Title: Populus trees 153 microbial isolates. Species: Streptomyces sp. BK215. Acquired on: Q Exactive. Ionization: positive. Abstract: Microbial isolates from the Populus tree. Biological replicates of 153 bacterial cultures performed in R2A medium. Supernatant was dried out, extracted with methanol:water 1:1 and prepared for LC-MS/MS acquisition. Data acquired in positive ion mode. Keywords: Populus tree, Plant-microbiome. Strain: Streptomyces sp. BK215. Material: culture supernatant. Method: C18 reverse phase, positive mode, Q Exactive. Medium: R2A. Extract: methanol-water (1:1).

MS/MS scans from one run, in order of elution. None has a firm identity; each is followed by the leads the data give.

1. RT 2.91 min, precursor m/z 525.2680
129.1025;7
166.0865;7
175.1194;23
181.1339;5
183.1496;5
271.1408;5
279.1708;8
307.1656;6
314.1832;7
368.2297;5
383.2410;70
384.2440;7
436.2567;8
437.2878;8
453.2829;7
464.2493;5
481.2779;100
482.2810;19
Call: Neutral losses: CO2 to 481.2779. No formula scored well. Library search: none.

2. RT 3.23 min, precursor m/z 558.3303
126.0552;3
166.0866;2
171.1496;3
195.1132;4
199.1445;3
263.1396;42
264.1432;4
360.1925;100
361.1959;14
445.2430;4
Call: Likely CC(C)C(N)C(=O)NC(C(=O)N1CCCC1C(=O)N1CCCC1C(=O)NC(Cc1ccccc1)C(=O)O)C(C)C or a close isomer (C29H43N5O6, [M+H]+). Likely class: Polypeptides.
Chance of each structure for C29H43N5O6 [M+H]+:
  78% CC(C)C(N)C(=O)NC(C(=O)N1CCCC1C(=O)N1CCCC1C(=O)NC(Cc1ccccc1)C(=O)O)C(C)C
  22% none of these
Annotated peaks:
  m/z 195.1132 C10H15N2O2+
  m/z 263.1396 C14H19N2O3+
  m/z 360.1925 C19H26N3O4+

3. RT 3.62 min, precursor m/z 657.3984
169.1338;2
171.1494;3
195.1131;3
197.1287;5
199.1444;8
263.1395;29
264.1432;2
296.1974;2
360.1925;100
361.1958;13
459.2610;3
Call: Likely CC(C)C(N)C(=O)NC(C(=O)NC(C(=O)N1CCCC1C(=O)N1CCCC1C(=O)NC(Cc1ccccc1)C(=O)O)C(C)C)C(C)C or a close isomer (C34H52N6O7, [M+H]+). Likely class: Polypeptides.
Chance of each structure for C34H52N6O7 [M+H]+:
  72% CC(C)C(N)C(=O)NC(C(=O)NC(C(=O)N1CCCC1C(=O)N1CCCC1C(=O)NC(Cc1ccccc1)C(=O)O)C(C)C)C(C)C
  28% none of these
Annotated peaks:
  m/z 197.1287 C10H17N2O2+
  m/z 199.1444 C10H19N2O2+
  m/z 263.1395 C14H19N2O3+
  m/z 360.1925 C19H26N3O4+

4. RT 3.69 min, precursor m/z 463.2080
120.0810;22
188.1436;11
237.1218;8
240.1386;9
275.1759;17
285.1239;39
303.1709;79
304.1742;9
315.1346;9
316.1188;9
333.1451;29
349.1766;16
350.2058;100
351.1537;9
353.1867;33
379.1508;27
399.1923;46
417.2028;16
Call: Likely formula C23H30N2O8 ([M+H]+, ion C23H31N2O8+).
Annotated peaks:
  m/z 188.1436 C13H18N+
  m/z 240.1386 C16H18NO+
  m/z 275.1759 C16H23N2O2+
  m/z 285.1239 C16H17N2O3+
  m/z 303.1709 C17H23N2O3+
  m/z 315.1346 C17H19N2O4+
  m/z 316.1188 C17H18NO5+
  m/z 333.1451 C17H21N2O5+
  m/z 349.1766 C18H25N2O5+
  m/z 353.1867 C21H25N2O3+
  m/z 379.1508 C18H23N2O7+ (C5H8O lost)
  m/z 399.1923 C22H27N2O5+ (CH2O2 + H2O lost)
  m/z 417.2028 C22H29N2O6+ (CH2O2 lost)

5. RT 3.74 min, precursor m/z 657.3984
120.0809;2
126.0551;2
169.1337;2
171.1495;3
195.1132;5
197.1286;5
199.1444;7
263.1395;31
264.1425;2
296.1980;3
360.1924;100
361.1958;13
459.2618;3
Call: Likely CC(C)C(N)C(=O)NC(C(=O)NC(C(=O)N1CCCC1C(=O)N1CCCC1C(=O)NC(Cc1ccccc1)C(=O)O)C(C)C)C(C)C or a close isomer (C34H52N6O7, [M+H]+). Likely class: Polypeptides.
Chance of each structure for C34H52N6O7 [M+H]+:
  72% CC(C)C(N)C(=O)NC(C(=O)NC(C(=O)N1CCCC1C(=O)N1CCCC1C(=O)NC(Cc1ccccc1)C(=O)O)C(C)C)C(C)C
  28% none of these
Annotated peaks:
  m/z 195.1132 C10H15N2O2+
  m/z 197.1286 C10H17N2O2+
  m/z 199.1444 C10H19N2O2+
  m/z 263.1395 C14H19N2O3+
  m/z 360.1924 C19H26N3O4+

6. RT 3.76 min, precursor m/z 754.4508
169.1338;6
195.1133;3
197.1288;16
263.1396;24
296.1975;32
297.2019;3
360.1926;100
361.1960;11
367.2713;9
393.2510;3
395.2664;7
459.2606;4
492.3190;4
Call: Likely formula C39H59N7O8 ([M+H]+, ion C39H60N7O8+). Likely class: Polypeptides.
Chance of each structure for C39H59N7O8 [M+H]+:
  12% CC(C)C(N)C(=O)N1CCCC1C(=O)NC(C(=O)NC(C(=O)N1CCCC1C(=O)N1CCCC1C(=O)NC(Cc1ccccc1)C(=O)O)C(C)C)C(C)C (in silico)
  88% none of these
Annotated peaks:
  m/z 169.1338 C9H17N2O+
  m/z 197.1288 C10H17N2O2+
  m/z 263.1396 C14H19N2O3+
  m/z 296.1975 C15H26N3O3+
  m/z 367.2713 C19H35N4O3+
  m/z 395.2664 C20H35N4O4+

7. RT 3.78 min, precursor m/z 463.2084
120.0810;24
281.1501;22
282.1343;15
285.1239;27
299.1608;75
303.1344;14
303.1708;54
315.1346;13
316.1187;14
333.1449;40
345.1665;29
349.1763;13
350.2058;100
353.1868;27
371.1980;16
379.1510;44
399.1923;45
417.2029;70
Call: Likely formula C23H30N2O8 ([M+H]+, ion C23H31N2O8+). Likely class: Carboxylic acids and derivatives.
Annotated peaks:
  m/z 281.1501 C14H21N2O4+
  m/z 282.1343 C14H20NO5+
  m/z 285.1239 C16H17N2O3+
  m/z 299.1608 C14H23N2O5+
  m/z 303.1344 C16H19N2O4+
  m/z 303.1708 C17H23N2O3+
  m/z 315.1346 C17H19N2O4+
  m/z 316.1187 C17H18NO5+
  m/z 333.1449 C17H21N2O5+
  m/z 345.1665 C15H25N2O7+
  m/z 349.1763 C18H25N2O5+
  m/z 353.1868 C21H25N2O3+
  m/z 371.1980 C21H27N2O4+ (C2H4O4 lost)
  m/z 379.1510 C18H23N2O7+ (C5H8O lost)
  m/z 399.1923 C22H27N2O5+ (CH2O2 + H2O lost)
  m/z 417.2029 C22H29N2O6+ (CH2O2 lost)

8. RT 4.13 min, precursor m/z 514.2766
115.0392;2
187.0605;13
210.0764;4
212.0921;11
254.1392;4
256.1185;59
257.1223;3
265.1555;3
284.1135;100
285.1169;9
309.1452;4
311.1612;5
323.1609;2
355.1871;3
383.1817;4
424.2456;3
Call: Candidate ion formulas, none certain: C24H40N3O9+ 0.08. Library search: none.

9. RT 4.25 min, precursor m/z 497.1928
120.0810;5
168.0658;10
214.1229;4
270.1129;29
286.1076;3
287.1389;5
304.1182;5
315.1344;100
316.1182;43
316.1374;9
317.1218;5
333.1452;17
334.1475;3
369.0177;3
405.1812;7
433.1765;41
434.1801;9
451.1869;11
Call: Likely formula C26H28N2O8 ([M+H]+, ion C26H29N2O8+). Likely class: Carboxylic acids and derivatives.
Annotated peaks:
  m/z 168.0658 C8H10NO3+
  m/z 214.1229 C14H16NO+
  m/z 270.1129 C16H16NO3+
  m/z 287.1389 C16H19N2O3+
  m/z 304.1182 C16H18NO5+
  m/z 315.1344 C17H19N2O4+
  m/z 316.1182 C17H18NO5+
  m/z 333.1452 C17H21N2O5+
  m/z 405.1812 C24H25N2O4+ (C2H4O4 lost)
  m/z 433.1765 C25H25N2O5+ (CH2O2 + H2O lost)
  m/z 451.1869 C25H27N2O6+ (CH2O2 lost)

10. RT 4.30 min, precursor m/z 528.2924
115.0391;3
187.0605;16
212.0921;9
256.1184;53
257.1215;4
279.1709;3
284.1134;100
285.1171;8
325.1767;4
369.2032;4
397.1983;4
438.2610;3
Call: Ion formula probably C25H42N3O9+. This ion alone may not settle the call.
Annotated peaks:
  m/z 187.0605 C8H11O5+
  m/z 212.0921 C10H14NO4+
  m/z 256.1184 C12H18NO5+
  m/z 284.1134 C13H18NO6+

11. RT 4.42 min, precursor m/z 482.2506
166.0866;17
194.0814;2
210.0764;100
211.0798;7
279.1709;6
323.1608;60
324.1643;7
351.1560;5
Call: Low-mass fragments fit 166.0866 C9H12NO2+. Candidate ion formulas, none certain: C23H36N3O8+ 0.22. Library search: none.

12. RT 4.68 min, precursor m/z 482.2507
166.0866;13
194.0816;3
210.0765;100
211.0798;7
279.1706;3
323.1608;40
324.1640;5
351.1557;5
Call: Low-mass fragments fit 166.0866 C9H12NO2+. Candidate ion formulas, none certain: C23H36N3O8+ 0.20. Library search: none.

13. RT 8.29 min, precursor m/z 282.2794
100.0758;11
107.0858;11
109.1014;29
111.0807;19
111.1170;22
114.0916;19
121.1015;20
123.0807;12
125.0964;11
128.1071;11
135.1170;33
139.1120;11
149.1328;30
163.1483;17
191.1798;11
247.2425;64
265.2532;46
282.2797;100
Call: A weak lead: FA 18:1 amide, C18H35NO, [M+H]+.
Annotated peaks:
  m/z 100.0758 C5H10NO+
  m/z 107.0858 C8H11+
  m/z 109.1014 C8H13+
  m/z 111.0807 C7H11O+
  m/z 111.1170 C8H15+
  m/z 114.0916 C6H12NO+
  m/z 121.1015 C9H13+
  m/z 123.0807 C8H11O+
  m/z 125.0964 C8H13O+
  m/z 128.1071 C7H14NO+
  m/z 135.1170 C10H15+
  m/z 139.1120 C9H15O+
  m/z 149.1328 C11H17+
  m/z 247.2425 C18H31+ (H2O + NH3 lost)
  m/z 265.2532 C18H33O+ (NH3 lost)
  m/z 282.2797 C18H36NO+ (precursor)

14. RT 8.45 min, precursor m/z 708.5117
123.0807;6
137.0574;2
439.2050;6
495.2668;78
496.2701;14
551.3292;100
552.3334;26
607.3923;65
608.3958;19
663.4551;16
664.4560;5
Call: Neutral losses: C2H7N to 663.4551. Low-mass fragments fit 123.0807 C8H11O+. No formula scored well. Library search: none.

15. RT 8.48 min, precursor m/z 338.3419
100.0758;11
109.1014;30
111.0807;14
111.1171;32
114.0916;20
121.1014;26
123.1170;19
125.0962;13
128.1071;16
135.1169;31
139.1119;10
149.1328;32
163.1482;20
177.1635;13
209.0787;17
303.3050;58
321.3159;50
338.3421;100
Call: Probably FA 22:1 amide, C22H43NO, as [M+H]+.
Annotated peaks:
  m/z 100.0758 C5H10NO+
  m/z 109.1014 C8H13+
  m/z 111.0807 C7H11O+
  m/z 111.1171 C8H15+
  m/z 114.0916 C6H12NO+
  m/z 121.1014 C9H13+
  m/z 123.1170 C9H15+
  m/z 125.0962 C8H13O+
  m/z 128.1071 C7H14NO+
  m/z 135.1169 C10H15+
  m/z 139.1119 C9H15O+
  m/z 149.1328 C11H17+
  m/z 163.1482 C12H19+
  m/z 177.1635 C13H21+
  m/z 303.3050 C22H39+ (H2O + NH3 lost)
  m/z 321.3159 C22H41O+ (NH3 lost)
  m/z 338.3421 C22H44NO+ (precursor)

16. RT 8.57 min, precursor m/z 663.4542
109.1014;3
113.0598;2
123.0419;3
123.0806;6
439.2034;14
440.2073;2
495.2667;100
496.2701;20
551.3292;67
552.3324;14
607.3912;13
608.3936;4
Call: [M+H]+ of C42H63O4P, probably Tris(2,4-di-tert-butylphenyl)phosphate, CC(C)(C)c1ccc(OP(=O)(Oc2ccc(C(C)(C)C)cc2C(C)(C)C)Oc2ccc(C(C)(C)C)cc2C(C)(C)C)c(C(C)(C)C)c1. Likely class: Organic phosphoric acids and derivatives.
Chance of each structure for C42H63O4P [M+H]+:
  83% Tris(2,4-di-tert-butylphenyl)phosphate, CC(C)(C)c1ccc(OP(=O)(Oc2ccc(C(C)(C)C)cc2C(C)(C)C)Oc2ccc(C(C)(C)C)cc2C(C)(C)C)c(C(C)(C)C)c1
  17% none of these
Annotated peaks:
  m/z 123.0806 C8H11O+
  m/z 439.2034 C26H32O4P+
  m/z 495.2667 C30H40O4P+
  m/z 551.3292 C34H48O4P+
  m/z 607.3912 C38H56O4P+ (C4H8 lost)

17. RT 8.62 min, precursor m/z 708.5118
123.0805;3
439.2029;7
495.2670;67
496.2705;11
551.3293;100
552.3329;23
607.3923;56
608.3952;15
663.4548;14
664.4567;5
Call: Neutral losses: C2H7N to 663.4548. Candidate ion formulas, none certain: C44H71NO4P+ 0.18. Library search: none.

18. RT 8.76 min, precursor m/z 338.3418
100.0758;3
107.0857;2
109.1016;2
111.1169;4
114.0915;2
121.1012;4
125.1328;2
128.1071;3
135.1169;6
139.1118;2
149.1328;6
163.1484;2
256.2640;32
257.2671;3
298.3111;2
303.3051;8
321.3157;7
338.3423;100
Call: Likely formula C22H43NO ([M+H]+, ion C22H44NO+).
Annotated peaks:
  m/z 100.0758 C5H10NO+
  m/z 107.0857 C8H11+
  m/z 109.1016 C8H13+
  m/z 111.1169 C8H15+
  m/z 114.0915 C6H12NO+
  m/z 121.1012 C9H13+
  m/z 125.1328 C9H17+
  m/z 128.1071 C7H14NO+
  m/z 135.1169 C10H15+
  m/z 139.1118 C9H15O+
  m/z 149.1328 C11H17+
  m/z 163.1484 C12H19+
  m/z 256.2640 C16H34NO+ (C6H10 lost)
  m/z 298.3111 C19H40NO+ (C3H4 lost)
  m/z 303.3051 C22H39+ (H2O + NH3 lost)
  m/z 321.3157 C22H41O+ (NH3 lost)
  m/z 338.3423 C22H44NO+ (precursor)
